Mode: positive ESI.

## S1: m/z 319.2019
80.050/73 [C5H6N+] 83.086/47 [C6H11+] 126.092/78 [C7H12NO+] 134.097/101 [C9H12N+]
194.118/999 [C11H16NO2+] 195.121/133 256.263/48
ID: Ion formula probably C18H27N2O3+. This ion alone may not settle the call. Observed at 4.2 min.

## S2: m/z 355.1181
60.045/348 137.060/999 [C8H9O2+] 138.063/140 145.029/215 [C9H5O2+]
177.055/568 [C10H9O3+] 178.058/76 231.065/54 [C13H11O4+] 259.097/67 [C15H15O4+ loss of C5H4O2]
ID: C20H19O6+; most likely C20H18O6 as [M+H]+. No structure assigned. Observed at 4.2 min.
Ranked candidates for C20H18O6 [M+H]+: COc1cc(C=CC(=O)C(=C=O)Cc2ccc(O)c(OC)c2)ccc1O: 13%; COc1cc(C=CC(=O)CC(=O)C=Cc2ccc(O)c(O)c2)ccc1O: 7%; 1,6-bis(4-hydroxy-3-methoxyphenyl)hexa-1,5-diene-3,4-dione, COc1cc(C=CC(=O)C(=O)C=Cc2ccc(O)c(OC)c2)ccc1O: 4%; other: 76%

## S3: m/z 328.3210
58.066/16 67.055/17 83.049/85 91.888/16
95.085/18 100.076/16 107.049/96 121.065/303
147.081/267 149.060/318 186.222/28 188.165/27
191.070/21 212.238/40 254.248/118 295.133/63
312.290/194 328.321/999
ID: Ion formula probably C20H42NO2+. Observed at 4.3 min.

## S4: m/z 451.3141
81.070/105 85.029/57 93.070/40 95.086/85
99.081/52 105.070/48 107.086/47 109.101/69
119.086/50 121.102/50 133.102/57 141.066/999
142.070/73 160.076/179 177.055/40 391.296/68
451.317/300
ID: Small ions: 141.066 C6H9N2O2+, 133.102 C10H13+, 121.102 C9H13+, 119.086 C9H11+, 109.101 C8H13+, 99.081 C6H11O+, 95.086 C7H11+, 85.029 C4H5O2+, 81.070 C6H9+. Observed at 4.3 min.

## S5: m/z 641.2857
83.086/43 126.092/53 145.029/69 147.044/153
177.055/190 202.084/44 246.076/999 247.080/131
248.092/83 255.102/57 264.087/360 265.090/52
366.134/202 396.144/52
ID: Small ions: 126.092 C7H12NO+. Candidate ion formulas, none certain: C29H45N4O10S+ (score 0.10, explains 100%). Observed at 4.3 min.

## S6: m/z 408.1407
86.060/84 [C4H8NO+] 103.054/100 [C8H7+] 109.045/128 [C7H6F+] 123.045/158
131.050/534 132.066/251 [C5H10NO3+] 135.061/999 [C9H8F+] 149.060/838 [C9H9O2+]
150.063/77 150.071/137 [C9H9FN+] 161.076/91 [C11H10F+] 163.039/110 [C9H7O3+]
177.055/455 [C10H9O3+] 217.066/278 [C13H10FO2+] 244.093/689 [C15H12F2N+] 245.097/135
271.077/109 408.141/191 [precursor]
ID: Composition C24H20F2NO3+; not identified further. Observed at 4.4 min.
Ranked candidates for C24H21F2NO4 [M+H-H2O]+: O=C1C(CCC(O)c2ccc(F)cc2)C(c2ccc(O)c(O)c2)N1c1ccc(F)cc1: 21%; O=C1C(CCC(O)c2ccc(F)cc2)C(c2ccc(O)cc2O)N1c1ccc(F)cc1: 9%; other: 70%

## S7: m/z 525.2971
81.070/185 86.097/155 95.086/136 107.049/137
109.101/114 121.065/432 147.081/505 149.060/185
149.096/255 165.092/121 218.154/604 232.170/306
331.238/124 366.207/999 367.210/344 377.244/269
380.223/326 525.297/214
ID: Small ions: 165.092 C10H13O2+, 149.096 C10H13O+, 121.065 C8H9O+, 109.101 C8H13+, 107.049 C7H7O+, 95.086 C7H11+, 86.097 C5H12N+, 81.070 C6H9+. Candidate ion formulas, none certain: C30H41N2O6+ (score 0.16, explains 94%). Observed at 4.5 min.

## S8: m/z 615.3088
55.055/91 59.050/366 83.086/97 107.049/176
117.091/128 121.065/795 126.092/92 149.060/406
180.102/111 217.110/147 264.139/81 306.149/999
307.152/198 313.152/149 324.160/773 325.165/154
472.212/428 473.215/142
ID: Small ions: 126.092 C7H12NO+, 121.065 C8H9O+, 117.091 C6H13O2+, 107.049 C7H7O+, 83.086 C6H11+, 59.050 C3H7O+, 55.055 C4H7+. Observed at 4.5 min.

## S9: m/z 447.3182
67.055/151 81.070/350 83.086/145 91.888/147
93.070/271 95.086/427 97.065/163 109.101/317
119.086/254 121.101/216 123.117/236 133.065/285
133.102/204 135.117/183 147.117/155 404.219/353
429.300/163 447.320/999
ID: Small ions: 147.117 C11H15+, 135.117 C10H15+, 133.102 C10H13+, 123.117 C9H15+, 121.101 C9H13+, 119.086 C9H11+, 109.101 C8H13+, 97.065 C6H9O+, 95.086 C7H11+, 93.070 C7H9+, 83.086 C6H11+, 81.070 C6H9+, 67.055 C5H7+. Observed at 4.5 min.

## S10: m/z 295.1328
67.055/118 [C5H7+] 69.070/112 [C5H9+] 81.070/405 [C6H9+] 90.977/269
93.070/115 [C7H9+] 95.086/294 [C7H11+] 107.049/150 [C7H7O+] 109.101/229 [C8H13+]
121.065/999 [C8H9O+] 121.101/144 [C9H13+] 122.068/141 123.117/117
133.065/202 [C9H9O+] 135.117/143 147.081/569 [C10H11O+] 149.060/487 [C9H9O2+]
261.222/103 279.232/124
ID: Ion formula probably C19H19O3+. Observed at 4.6 min.

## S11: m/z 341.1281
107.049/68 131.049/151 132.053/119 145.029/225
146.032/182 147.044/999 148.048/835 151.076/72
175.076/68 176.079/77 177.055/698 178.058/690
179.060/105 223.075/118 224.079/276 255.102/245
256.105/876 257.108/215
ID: Small ions: 107.049 C7H7O+. Observed at 4.6 min.

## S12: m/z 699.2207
91.888/114 129.021/49 145.029/61 [C9H5O2+] 179.079/61
193.876/58 206.970/52 267.728/68 361.105/999 [C20H18NaO5+]
362.107/260 458.203/57 494.731/58 545.500/66
696.509/65
ID: Ion formula probably C40H36NaO10+. Observed at 4.7 min.

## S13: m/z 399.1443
67.055/219 [C5H7+] 71.086/215 [C5H11+] 81.070/246 [C6H9+] 95.086/322 [C7H11+]
99.044/153 [C5H7O2+] 107.086/177 [C8H11+] 111.044/172 [C6H7O2+] 114.092/296
121.101/158 [C9H13+] 131.118/195 135.117/156 [C10H15+] 145.029/402 [C9H5O2+]
147.044/156 [C9H7O2+] 155.070/409 [C8H11O3+] 161.060/171 [C10H9O2+] 175.039/519 [C10H7O3+]
177.055/999 [C10H9O3+] 207.066/799 [C11H11O4+]
ID: Ion formula probably C22H23O7+. Observed at 4.7 min.
Ranked candidates for C22H22O7 [M+H]+: 5'-Methoxycurcumin, COc1cc(C=CC(=O)CC(=O)C=Cc2cc(OC)c(O)c(OC)c2)ccc1O: 20%; COCOc1cccc(O)c1C=CC(=O)CC(=O)C=Cc1ccc(O)c(OC)c1: 7%; COCOc1cccc(O)c1C=CC(=O)CC(=O)C=Cc1ccc(OC)c(O)c1: 6%; COCOc1cc(C=CC(=O)CC(=O)C=Cc2ccc(O)c(OC)c2)ccc1O: 4%; COc1ccc(C=CC(=O)CC(=O)C=Cc2cc(OC)c(O)c(OC)c2)cc1O: 3%; other: 60%

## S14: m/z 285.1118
69.070/44 [C5H9+] 112.076/59 135.044/148 [C8H7O2+] 143.050/43 [C10H7O+]
161.060/360 [C10H9O2+] 162.063/49 171.044/40 [C11H7O2+] 201.055/999 [C12H9O3+ loss of C5H8O]
202.059/64 221.060/78 [C15H9O2+ loss of C2H8O2] 225.091/145 [C15H13O2+ loss of C2H4O2] 253.086/368 [C16H13O3+ loss of CH4O]
254.089/71 285.112/373 [precursor]
ID: Tentatively guaiacyl chalcone, COc1cc(C=CC(O)c2ccc(O)c(OC)c2)ccc1O or a related isomer (C17H18O5, [M+H-H2O]+). Observed at 4.7 min.
Ranked candidates: guaiacyl chalcone, COc1cc(C=CC(O)c2ccc(O)c(OC)c2)ccc1O as [M+H-H2O]+: 41%; COc1cc(C=C=Cc2ccc(O)c(OC)c2)ccc1O as [M+H]+: 8%; other: 51%

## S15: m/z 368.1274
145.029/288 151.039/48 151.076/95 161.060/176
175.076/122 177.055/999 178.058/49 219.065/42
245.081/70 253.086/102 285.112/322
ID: Candidate ion formulas, none certain: C16H22N3O5S+ (score 0.80, explains 97%). Top candidate: [M+H]+ of C16H21N3O5S. Assuming C16H22N3O5S+: main product ions: 253.086 C8H17N2O5S+, 245.081 C14H13O4+, 219.065 C12H11O4+, 177.055 C10H9O3+, 175.076 C11H11O2+, 161.060 C10H9O2+, 151.076 C9H11O2+, 151.039 C8H7O3+, 145.029 C9H5O2+. Observed at 4.7 min.

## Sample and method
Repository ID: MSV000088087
